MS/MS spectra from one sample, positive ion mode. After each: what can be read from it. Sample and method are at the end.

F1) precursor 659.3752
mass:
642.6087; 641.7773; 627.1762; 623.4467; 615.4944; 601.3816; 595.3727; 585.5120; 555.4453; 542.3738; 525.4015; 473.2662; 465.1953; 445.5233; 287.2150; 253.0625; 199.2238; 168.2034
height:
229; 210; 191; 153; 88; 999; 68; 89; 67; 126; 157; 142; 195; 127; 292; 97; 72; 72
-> Composition C32H55N2O12+; not identified further. This ion alone may not settle the call. RT = 8.9 min

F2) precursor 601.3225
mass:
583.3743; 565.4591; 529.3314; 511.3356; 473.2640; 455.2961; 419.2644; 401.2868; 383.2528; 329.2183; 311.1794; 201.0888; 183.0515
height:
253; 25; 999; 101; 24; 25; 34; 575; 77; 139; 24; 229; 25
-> Composition C30H49O12+; not identified further. This scan alone may not settle the call. Much of the strong signal is not assigned to this ion. RT = 8.9 min

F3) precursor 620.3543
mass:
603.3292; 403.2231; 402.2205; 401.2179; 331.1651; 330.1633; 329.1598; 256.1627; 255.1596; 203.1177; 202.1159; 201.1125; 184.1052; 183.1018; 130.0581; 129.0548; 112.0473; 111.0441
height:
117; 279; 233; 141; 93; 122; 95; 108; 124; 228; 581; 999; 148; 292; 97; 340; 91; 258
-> [M+NH4]+ of C30H48O12; best candidate, uncertain: (AA-BD)3 cyclic, O=C1CCCCC(=O)OCCCCOC(=O)CCCCC(=O)OCCCCOC(=O)CCCCC(=O)OCCCCO1. What was isolated is the M+2 isotope of that ion. RT = 9.0 min

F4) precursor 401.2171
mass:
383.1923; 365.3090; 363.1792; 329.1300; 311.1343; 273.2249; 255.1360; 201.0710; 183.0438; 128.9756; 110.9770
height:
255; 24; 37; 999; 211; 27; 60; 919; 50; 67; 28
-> Composition C20H33O8+; not identified further. This scan alone may not settle the call. Much of the strong signal is not assigned to this ion. RT = 9.2 min

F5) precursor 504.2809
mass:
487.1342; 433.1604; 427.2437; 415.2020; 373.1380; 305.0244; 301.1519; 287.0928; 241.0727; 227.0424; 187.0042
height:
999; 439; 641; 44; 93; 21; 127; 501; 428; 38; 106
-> Ion formula probably C24H42NO10+. This scan alone may not settle the call. Much of the strong signal is not assigned to this ion. RT = 9.3 min

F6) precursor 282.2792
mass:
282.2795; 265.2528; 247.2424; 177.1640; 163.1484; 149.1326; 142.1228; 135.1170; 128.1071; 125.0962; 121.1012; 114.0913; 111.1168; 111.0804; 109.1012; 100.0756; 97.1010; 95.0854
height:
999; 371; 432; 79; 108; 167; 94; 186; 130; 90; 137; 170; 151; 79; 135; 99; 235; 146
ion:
C18H36NO+ (precursor); C18H33O+ (NH3 lost); C18H31+ (H2O + NH3 lost); -; -; C11H17+ (C7H19NO lost); C8H16NO+ (C10H20 lost); C10H15+ (C8H21NO lost); C7H14NO+ (C11H22 lost); C8H13O+ (C10H23N lost); C9H13+ (C9H23NO lost); C6H12NO+ (C12H24 lost); C8H15+ (C10H21NO lost); C7H11O+ (C11H25N lost); C8H13+ (C10H23NO lost); C5H10NO+ (C13H26 lost); C7H13+ (C11H23NO lost); C7H11+ (C11H25NO lost)
-> Tentatively the lipid FA 18:1 amide (C18H35NO, [M+H]+). RT = 9.4 min

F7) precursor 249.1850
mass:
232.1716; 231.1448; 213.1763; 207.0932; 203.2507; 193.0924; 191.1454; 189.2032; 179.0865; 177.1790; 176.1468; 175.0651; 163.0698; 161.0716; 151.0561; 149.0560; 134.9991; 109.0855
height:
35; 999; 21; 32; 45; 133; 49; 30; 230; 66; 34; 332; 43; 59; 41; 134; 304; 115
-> Composition C16H25O2+; not identified further. This scan alone may not settle the call. Much of the strong signal is not assigned to this ion. RT = 9.5 min

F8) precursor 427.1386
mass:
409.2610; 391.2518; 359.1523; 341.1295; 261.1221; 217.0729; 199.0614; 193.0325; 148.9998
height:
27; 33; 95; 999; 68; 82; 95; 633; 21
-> Ion formula probably C23H23O8+. This scan alone may not settle the call. RT = 9.6 min

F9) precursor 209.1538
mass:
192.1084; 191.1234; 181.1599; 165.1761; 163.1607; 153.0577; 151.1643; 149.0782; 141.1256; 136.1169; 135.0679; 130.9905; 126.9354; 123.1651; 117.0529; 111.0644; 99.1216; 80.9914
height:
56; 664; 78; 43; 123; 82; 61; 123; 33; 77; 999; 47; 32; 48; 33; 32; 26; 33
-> Composition C13H21O2+; not identified further. This scan alone may not settle the call. Much of the strong signal is not assigned to this ion. RT = 9.8 min

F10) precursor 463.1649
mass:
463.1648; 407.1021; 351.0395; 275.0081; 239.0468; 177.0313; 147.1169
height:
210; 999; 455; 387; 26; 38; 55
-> Precursor loses C4H8 to 407.1021. By mass alone: 147.1169 C11H15+. Tentative formulas, best first: C20H33O8P2+ 0.15. RT = 9.9 min

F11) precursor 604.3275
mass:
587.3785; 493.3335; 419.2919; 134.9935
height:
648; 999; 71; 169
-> Ion formula probably C36H46NO7+. This scan alone may not settle the call. RT = 10.0 min

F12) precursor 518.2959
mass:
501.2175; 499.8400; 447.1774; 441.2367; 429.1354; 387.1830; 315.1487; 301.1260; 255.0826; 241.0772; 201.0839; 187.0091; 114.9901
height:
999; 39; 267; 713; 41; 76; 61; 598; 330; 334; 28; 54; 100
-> Ion formula probably C25H44NO10+. This scan alone may not settle the call. RT = 10.1 min

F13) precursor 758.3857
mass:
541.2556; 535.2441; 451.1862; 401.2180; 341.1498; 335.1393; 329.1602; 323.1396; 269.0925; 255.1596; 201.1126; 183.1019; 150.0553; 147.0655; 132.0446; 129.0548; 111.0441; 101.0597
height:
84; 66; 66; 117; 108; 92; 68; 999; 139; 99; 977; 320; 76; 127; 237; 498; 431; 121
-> By mass alone: 147.0655 C6H11O4+, 129.0548 C6H9O3+, 111.0441 C6H7O2+, 101.0597 C5H9O2+. Tentative formulas, best first: C39H56N3O12+ 0.42. RT = 10.1 min

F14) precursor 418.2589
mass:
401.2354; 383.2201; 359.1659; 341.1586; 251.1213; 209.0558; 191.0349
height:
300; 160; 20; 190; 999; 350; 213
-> Composition C24H36NO5+; not identified further. This scan alone may not settle the call. Much of the strong signal is not assigned to this ion. RT = 10.4 min

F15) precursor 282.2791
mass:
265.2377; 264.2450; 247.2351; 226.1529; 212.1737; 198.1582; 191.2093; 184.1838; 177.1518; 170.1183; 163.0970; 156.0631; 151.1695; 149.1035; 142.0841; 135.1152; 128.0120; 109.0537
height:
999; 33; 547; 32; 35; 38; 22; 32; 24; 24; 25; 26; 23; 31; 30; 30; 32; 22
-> Composition C18H36NO+; not identified further. This scan alone may not settle the call. RT = 10.5 min

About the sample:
Sample origin: Homo sapiens
MS platform: LTQ Orbitrap Velos
This injection: material: Calu-3 2B4 cells; time: 12 hours; treatment: icMERS-CoV infection; method: lipidomics, positive mode
Dataset: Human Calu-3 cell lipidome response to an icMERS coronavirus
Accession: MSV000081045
